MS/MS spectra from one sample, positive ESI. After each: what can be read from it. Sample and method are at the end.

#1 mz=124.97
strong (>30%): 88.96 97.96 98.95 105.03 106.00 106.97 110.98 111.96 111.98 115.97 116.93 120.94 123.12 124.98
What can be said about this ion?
Reads as inorganic or metal-containing ion. Estimated probability 0.65. Retention 72 s.

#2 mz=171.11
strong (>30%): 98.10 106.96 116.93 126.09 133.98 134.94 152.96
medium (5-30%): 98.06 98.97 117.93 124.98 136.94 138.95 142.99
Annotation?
[M+H]+ of C8H14N2O2; best candidate, uncertain: Levetiracetam, CCC(C(N)=O)N1CCCC1=O. Retention 75 s.

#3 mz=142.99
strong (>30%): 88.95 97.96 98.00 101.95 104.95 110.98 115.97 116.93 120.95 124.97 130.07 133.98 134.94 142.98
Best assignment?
Reads as inorganic or metal-containing ion. Estimated probability 0.65. Retention 91 s.

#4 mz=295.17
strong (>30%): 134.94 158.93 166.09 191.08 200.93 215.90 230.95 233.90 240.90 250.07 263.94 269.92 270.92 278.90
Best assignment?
Best ion formula, uncertain: C15H23N2O4+. The call may need more than this one scan. Retention 123 s.

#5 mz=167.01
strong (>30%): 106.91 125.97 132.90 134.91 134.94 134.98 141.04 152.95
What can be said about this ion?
Reads as inorganic or metal-containing ion. Estimated probability 0.65. Retention 256 s.

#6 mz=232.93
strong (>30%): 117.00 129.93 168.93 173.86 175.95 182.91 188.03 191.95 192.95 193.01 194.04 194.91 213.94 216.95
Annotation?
Reads as inorganic or metal-containing ion. Estimated probability 0.65. Retention 286 s.

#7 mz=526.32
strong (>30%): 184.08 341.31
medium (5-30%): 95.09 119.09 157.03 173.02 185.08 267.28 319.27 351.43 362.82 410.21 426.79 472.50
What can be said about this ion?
Best ion formula, uncertain: C24H49NO9P+. This scan alone may not settle the call. Retention 407 s.

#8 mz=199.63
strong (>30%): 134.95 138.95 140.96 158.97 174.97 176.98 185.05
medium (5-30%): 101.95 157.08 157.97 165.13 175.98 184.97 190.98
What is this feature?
Reads as inorganic or metal-containing ion. Estimated probability 0.65. Retention 415 s.

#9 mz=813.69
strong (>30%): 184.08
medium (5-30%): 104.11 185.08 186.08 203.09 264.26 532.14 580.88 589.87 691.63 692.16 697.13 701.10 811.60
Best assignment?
Best ion formula, uncertain: C47H94N2O6P+. Retention 428 s.

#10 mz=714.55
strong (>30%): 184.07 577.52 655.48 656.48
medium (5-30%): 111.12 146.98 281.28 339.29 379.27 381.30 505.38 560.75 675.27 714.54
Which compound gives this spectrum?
Best ion formula, uncertain: C38H78NNaO7P+. Another ion of the same compound would help confirm this. Retention 516 s.

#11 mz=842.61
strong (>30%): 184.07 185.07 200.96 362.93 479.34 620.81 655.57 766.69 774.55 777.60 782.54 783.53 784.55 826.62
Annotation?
Best ion formula, uncertain: C48H86NNaO7P+. Another ion of the same compound would help confirm this. Retention 560 s.

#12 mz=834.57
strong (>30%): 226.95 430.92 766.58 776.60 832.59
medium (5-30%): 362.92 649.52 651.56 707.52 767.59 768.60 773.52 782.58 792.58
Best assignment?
Best ion formula, uncertain: C45H82NNaO9P+. Another ion of the same compound would help confirm this. Retention 597 s.

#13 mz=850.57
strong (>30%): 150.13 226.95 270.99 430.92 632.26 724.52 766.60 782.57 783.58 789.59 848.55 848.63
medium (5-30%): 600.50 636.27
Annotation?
Best ion formula, uncertain: C45H82NNaO10P+. Another ion of the same compound would help confirm this. Retention 605 s.

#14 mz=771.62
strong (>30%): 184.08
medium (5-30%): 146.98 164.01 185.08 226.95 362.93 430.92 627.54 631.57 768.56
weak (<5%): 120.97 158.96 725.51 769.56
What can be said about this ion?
Tentatively the lipid PC O-36:3 (C44H84NO7P, [M+H]+). The selected precursor is its M+1 isotope peak. Estimated probability 0.57. Retention 609 s.

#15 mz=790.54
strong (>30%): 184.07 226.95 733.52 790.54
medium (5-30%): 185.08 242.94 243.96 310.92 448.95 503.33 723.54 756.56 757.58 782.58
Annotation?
Best ion formula, uncertain: C45H77NO8P+. Retention 628 s.

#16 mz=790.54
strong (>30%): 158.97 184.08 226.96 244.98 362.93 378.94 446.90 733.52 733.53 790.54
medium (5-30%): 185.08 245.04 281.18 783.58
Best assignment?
Best ion formula, uncertain: C45H77NO8P+. Retention 681 s.

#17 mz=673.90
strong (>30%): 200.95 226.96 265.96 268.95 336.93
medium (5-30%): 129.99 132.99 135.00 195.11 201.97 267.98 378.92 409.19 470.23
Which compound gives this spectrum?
Reads as inorganic or metal-containing ion. Estimated probability 0.65. Retention 694 s.

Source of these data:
Organism or sample type: Homo sapiens
MS platform: maXis
Study design: Longitudinal sputum samples from cystic fibrosis patients were profiled by untargeted LC-MS/MS to see how the sputum metabolome changes through pulmonary exacerbation, treatment and stable periods. The design also examines patient-to-patient variation, including one patient followed over several exacerbations.
Material: sputum
Extract: ethyl acetate then methanol
Method: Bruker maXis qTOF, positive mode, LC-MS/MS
Clinical group: cystic fibrosis
Data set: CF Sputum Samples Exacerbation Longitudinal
